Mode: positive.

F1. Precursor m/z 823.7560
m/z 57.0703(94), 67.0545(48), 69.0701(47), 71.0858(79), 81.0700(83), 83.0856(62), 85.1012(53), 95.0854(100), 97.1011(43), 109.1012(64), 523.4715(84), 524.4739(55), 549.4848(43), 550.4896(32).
Small ions: 109.1012 C8H13+, 97.1011 C7H13+, 95.0854 C7H11+, 85.1012 C6H13+, 83.0856 C6H11+, 81.0700 C6H9+, 71.0858 C5H11+, 69.0701 C5H9+, 67.0545 C5H7+, 57.0703 C4H9+. tR 9.7 min.

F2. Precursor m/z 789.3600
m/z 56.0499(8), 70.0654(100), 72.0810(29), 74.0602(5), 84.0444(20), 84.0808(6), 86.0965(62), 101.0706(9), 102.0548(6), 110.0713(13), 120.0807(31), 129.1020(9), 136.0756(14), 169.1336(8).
Small ions: 120.0807 C8H10N+, 102.0548 C4H8NO2+, 101.0706 C4H9N2O+, 86.0965 C5H12N+, 84.0808 C5H10N+, 84.0444 C4H6NO+, 74.0602 C3H8NO+, 72.0810 C4H10N+, 70.0654 C4H8N+, 56.0499 C3H6N+. Possible markers: 120.0807 (phenylalanine immonium), 86.0965 (leucine or isoleucine immonium), 84.0444 (glutamate or glutamine fragment). tR 5.6 min.

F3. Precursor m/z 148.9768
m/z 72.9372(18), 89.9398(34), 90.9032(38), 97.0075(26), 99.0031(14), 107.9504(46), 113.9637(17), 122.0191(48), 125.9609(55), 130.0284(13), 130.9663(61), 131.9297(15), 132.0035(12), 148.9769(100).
Reads as inorganic or metal-containing ion. tR 1.5 min.

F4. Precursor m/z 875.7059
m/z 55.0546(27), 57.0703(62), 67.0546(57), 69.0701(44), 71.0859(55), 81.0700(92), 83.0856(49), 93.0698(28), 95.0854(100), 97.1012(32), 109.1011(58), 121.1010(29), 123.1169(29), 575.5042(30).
Tentative composition C55H96NaO6+. tR 10.8 min.
Annotated peaks: 55.0546 C4H7+; 57.0703 C4H9+; 67.0546 C5H7+; 69.0701 C5H9+; 71.0859 C5H11+; 81.0700 C6H9+; 83.0856 C6H11+; 93.0698 C7H9+; 95.0854 C7H11+; 97.1012 C7H13+; 109.1011 C8H13+; 121.1010 C9H13+; 123.1169 C9H15+

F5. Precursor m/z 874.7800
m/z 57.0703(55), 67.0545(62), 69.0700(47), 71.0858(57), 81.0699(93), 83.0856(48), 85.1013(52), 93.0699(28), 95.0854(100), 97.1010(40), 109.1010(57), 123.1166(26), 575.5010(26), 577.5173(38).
Tentative composition C55H104NO6+. tR 11.1 min.
Annotated peaks: 57.0703 C4H9+; 67.0545 C5H7+; 69.0700 C5H9+; 71.0858 C5H11+; 81.0699 C6H9+; 83.0856 C6H11+; 85.1013 C6H13+; 93.0699 C7H9+; 95.0854 C7H11+; 97.1010 C7H13+; 109.1010 C8H13+; 123.1166 C9H15+; 575.5010 C37H67O4+; 577.5173 C37H69O4+

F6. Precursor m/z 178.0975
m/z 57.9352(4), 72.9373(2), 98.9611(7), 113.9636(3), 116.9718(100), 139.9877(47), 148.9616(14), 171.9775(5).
The ion is C9H12N3O+. This scan alone may not settle the call. Much of the strong signal is not assigned to this ion. tR 9.2 min.

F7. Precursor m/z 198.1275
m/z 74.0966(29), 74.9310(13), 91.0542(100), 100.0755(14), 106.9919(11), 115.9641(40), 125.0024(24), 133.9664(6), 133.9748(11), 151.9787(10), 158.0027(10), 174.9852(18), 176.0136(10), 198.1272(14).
Tentative composition C14H16N+. This scan alone may not settle the call. tR 4.5 min.

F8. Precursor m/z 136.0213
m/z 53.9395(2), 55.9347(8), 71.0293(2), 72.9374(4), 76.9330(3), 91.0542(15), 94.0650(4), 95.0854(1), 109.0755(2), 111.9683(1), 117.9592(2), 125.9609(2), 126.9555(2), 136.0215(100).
Reads as inorganic or metal-containing ion. tR 12.3 min.

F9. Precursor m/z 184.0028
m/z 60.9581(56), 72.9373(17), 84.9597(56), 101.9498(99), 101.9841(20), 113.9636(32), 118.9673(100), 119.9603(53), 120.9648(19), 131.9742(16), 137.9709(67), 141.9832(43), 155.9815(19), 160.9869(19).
Reads as inorganic or metal-containing ion. tR 11.9 min.

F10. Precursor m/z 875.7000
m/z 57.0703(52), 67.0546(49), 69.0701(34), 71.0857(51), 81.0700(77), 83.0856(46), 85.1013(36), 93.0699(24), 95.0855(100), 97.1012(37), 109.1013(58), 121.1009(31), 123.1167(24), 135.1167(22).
Small ions: 135.1167 C10H15+, 123.1167 C9H15+, 109.1013 C8H13+, 97.1012 C7H13+, 95.0855 C7H11+, 93.0699 C7H9+, 85.1013 C6H13+, 83.0856 C6H11+, 81.0700 C6H9+, 71.0857 C5H11+, 69.0701 C5H9+, 67.0546 C5H7+, 57.0703 C4H9+. tR 11.3 min.

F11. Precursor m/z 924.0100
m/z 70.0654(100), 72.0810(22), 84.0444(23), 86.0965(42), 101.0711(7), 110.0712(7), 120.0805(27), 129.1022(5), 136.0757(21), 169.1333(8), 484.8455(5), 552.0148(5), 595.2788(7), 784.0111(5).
Small ions: 101.0711 C4H9N2O+, 86.0965 C5H12N+, 84.0444 C4H6NO+, 72.0810 C4H10N+, 70.0654 C4H8N+. Possible markers: 86.0965 (leucine or isoleucine immonium), 84.0444 (glutamate or glutamine fragment), 70.0654 (proline immonium). tR 5.4 min.

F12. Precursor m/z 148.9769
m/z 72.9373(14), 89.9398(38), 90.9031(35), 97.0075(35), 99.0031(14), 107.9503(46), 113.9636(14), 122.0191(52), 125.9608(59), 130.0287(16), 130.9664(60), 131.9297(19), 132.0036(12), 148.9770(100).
Reads as inorganic or metal-containing ion. tR 2.3 min.

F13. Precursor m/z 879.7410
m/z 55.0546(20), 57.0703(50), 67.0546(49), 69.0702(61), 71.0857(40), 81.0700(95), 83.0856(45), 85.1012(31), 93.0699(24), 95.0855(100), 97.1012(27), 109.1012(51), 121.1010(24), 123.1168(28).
Ion C55H100NaO6+, likely [M+Na]+ of C55H100O6; structure open. tR 10.7 min.
Annotated peaks: 55.0546 C4H7+; 57.0703 C4H9+; 67.0546 C5H7+; 69.0702 C5H9+; 71.0857 C5H11+; 81.0700 C6H9+; 83.0856 C6H11+; 85.1012 C6H13+; 93.0699 C7H9+; 95.0855 C7H11+; 97.1012 C7H13+; 109.1012 C8H13+; 121.1010 C9H13+; 123.1168 C9H15+

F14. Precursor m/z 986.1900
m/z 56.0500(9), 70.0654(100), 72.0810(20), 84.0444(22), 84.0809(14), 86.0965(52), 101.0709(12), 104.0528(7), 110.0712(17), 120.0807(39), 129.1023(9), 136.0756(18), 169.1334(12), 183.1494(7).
Small ions: 120.0807 C8H10N+, 101.0709 C4H9N2O+, 86.0965 C5H12N+, 84.0809 C5H10N+, 84.0444 C4H6NO+, 72.0810 C4H10N+, 70.0654 C4H8N+, 56.0500 C3H6N+. Possible markers: 120.0807 (phenylalanine immonium), 86.0965 (leucine or isoleucine immonium), 84.0444 (glutamate or glutamine fragment). tR 5.3 min.

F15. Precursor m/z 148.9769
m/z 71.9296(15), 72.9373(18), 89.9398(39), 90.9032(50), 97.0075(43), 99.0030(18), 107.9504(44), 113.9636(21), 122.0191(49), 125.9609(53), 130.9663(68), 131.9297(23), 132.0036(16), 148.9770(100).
Reads as inorganic or metal-containing ion. tR 0.3 min.

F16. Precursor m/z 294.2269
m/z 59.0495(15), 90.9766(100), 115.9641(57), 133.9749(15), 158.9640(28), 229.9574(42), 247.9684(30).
Reads as inorganic or metal-containing ion. tR 10.1 min.

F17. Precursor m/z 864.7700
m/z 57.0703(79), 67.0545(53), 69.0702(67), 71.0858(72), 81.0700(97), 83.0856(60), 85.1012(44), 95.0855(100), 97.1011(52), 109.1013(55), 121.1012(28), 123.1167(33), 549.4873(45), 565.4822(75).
Ion C53H102NO7+, likely [M+NH4]+ of C53H98O7; structure open. tR 11.3 min.
Annotated peaks: 57.0703 C4H9+; 67.0545 C5H7+; 69.0702 C5H9+; 71.0858 C5H11+; 81.0700 C6H9+; 83.0856 C6H11+; 85.1012 C6H13+; 95.0855 C7H11+; 97.1011 C7H13+; 109.1013 C8H13+; 121.1012 C9H13+; 123.1167 C9H15+; 549.4873 C35H65O4+; 565.4822 C35H65O5+

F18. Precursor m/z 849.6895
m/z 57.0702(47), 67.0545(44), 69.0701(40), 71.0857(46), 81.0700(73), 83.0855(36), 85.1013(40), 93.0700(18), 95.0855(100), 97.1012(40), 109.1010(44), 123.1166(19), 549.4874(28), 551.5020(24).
Tentative composition C53H94NaO6+. tR 11.6 min.
Annotated peaks: 57.0702 C4H9+; 67.0545 C5H7+; 69.0701 C5H9+; 71.0857 C5H11+; 81.0700 C6H9+; 83.0855 C6H11+; 85.1013 C6H13+; 93.0700 C7H9+; 95.0855 C7H11+; 97.1012 C7H13+; 109.1010 C8H13+; 123.1166 C9H15+

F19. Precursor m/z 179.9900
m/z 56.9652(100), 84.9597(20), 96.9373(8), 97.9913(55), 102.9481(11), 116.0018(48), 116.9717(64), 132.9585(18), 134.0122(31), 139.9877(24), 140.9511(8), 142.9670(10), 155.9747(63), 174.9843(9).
Reads as inorganic or metal-containing ion. tR 12.5 min.

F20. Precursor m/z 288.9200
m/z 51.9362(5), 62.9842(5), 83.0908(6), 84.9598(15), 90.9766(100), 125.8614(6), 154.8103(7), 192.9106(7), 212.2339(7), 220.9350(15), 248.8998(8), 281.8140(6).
Reads as inorganic or metal-containing ion. tR 0.3 min.

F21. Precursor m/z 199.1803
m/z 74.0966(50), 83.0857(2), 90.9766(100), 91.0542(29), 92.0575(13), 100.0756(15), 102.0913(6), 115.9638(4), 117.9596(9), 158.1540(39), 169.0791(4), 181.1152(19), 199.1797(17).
Tentative composition C11H23N2O+. Likely class: Organic carbonic acids and derivatives. tR 10.9 min.
Annotated peaks: 74.0966 C4H12N+; 91.0542 C7H7+; 100.0756 C5H10NO+ (C6H13N lost); 102.0913 C5H12NO+ (C6H11N lost); 158.1540 C9H20NO+ (C2H3N lost); 199.1797 precursor

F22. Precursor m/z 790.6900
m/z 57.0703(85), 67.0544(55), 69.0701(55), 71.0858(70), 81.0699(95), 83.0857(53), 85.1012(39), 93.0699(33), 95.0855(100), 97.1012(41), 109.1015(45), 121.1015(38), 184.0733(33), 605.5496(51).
Small ions: 121.1015 C9H13+, 109.1015 C8H13+, 97.1012 C7H13+, 95.0855 C7H11+, 93.0699 C7H9+, 85.1012 C6H13+, 83.0857 C6H11+, 81.0699 C6H9+, 71.0858 C5H11+, 69.0701 C5H9+, 67.0544 C5H7+, 57.0703 C4H9+. tR 9.1 min.

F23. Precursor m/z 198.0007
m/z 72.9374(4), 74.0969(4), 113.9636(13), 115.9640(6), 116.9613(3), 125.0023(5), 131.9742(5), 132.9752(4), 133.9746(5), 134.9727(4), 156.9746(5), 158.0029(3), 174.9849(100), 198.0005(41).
Reads as inorganic or metal-containing ion. tR 0.9 min.

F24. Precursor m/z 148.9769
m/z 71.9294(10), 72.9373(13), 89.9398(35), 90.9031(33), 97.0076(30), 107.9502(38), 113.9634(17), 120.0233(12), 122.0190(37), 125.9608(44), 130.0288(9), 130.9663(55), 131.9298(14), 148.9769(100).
Reads as inorganic or metal-containing ion. tR 0.9 min.

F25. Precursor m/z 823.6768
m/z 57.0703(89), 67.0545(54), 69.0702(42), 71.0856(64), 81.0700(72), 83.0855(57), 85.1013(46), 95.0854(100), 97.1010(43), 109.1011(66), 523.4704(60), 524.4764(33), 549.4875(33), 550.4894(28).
Tentative composition C51H92NaO6+. tR 10.8 min.
Annotated peaks: 57.0703 C4H9+; 67.0545 C5H7+; 69.0702 C5H9+; 71.0856 C5H11+; 81.0700 C6H9+; 83.0855 C6H11+; 85.1013 C6H13+; 95.0854 C7H11+; 97.1010 C7H13+; 109.1011 C8H13+

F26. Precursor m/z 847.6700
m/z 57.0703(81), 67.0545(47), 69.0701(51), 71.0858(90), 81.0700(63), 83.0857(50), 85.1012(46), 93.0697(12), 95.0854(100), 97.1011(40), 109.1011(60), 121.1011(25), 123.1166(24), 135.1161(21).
Small ions: 121.1011 C9H13+, 109.1011 C8H13+, 97.1011 C7H13+, 95.0854 C7H11+, 85.1012 C6H13+, 83.0857 C6H11+, 81.0700 C6H9+, 71.0858 C5H11+, 69.0701 C5H9+, 67.0545 C5H7+, 57.0703 C4H9+. tR 11.7 min.

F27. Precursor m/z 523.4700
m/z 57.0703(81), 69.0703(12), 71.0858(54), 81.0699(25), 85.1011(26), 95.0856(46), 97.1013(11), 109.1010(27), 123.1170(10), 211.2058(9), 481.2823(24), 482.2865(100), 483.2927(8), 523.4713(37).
The ion is C33H63O4+. Likely class: Glycerolipids. tR 9.5 min.
Annotated peaks: 57.0703 C4H9+; 69.0703 C5H9+; 71.0858 C5H11+; 81.0699 C6H9+; 85.1011 C6H13+; 95.0856 C7H11+; 97.1013 C7H13+; 109.1010 C8H13+; 123.1170 C9H15+; 211.2058 C14H27O+; 523.4713 precursor

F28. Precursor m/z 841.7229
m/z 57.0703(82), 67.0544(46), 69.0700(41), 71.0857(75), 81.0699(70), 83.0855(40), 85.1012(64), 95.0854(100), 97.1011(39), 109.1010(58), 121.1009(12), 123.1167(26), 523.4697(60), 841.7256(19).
Tentative composition C52H98NaO6+. tR 11.5 min.
Annotated peaks: 57.0703 C4H9+; 67.0544 C5H7+; 69.0700 C5H9+; 71.0857 C5H11+; 81.0699 C6H9+; 83.0855 C6H11+; 85.1012 C6H13+; 95.0854 C7H11+; 97.1011 C7H13+; 109.1010 C8H13+; 121.1009 C9H13+; 123.1167 C9H15+; 841.7256 precursor

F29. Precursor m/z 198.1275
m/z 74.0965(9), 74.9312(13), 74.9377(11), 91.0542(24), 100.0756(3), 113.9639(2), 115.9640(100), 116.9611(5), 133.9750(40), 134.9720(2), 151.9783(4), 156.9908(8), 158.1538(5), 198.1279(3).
The ion is C14H16N+. Much of the strong signal is not assigned to this ion. tR 6.7 min.

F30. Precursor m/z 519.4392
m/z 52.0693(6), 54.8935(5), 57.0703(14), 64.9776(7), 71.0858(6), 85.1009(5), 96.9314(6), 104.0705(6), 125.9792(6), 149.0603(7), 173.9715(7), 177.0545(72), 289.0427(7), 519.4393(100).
Small ions: 104.0705 C4H10NO2+, 85.1009 C6H13+, 71.0858 C5H11+, 57.0703 C4H9+. tR 10.5 min.

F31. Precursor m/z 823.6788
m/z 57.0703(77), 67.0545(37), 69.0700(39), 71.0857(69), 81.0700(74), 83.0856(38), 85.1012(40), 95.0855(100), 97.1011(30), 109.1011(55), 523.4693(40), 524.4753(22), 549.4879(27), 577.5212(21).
Tentative composition C51H92NaO6+. tR 11.3 min.
Annotated peaks: 57.0703 C4H9+; 67.0545 C5H7+; 69.0700 C5H9+; 71.0857 C5H11+; 81.0700 C6H9+; 83.0856 C6H11+; 85.1012 C6H13+; 95.0855 C7H11+; 97.1011 C7H13+; 109.1011 C8H13+

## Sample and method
Acquired on: Q Exactive
Run details: method: C18 RP-UHPLC positive, Q Exactive; run type: blank
Dataset: cheese cultures - Jan 2018
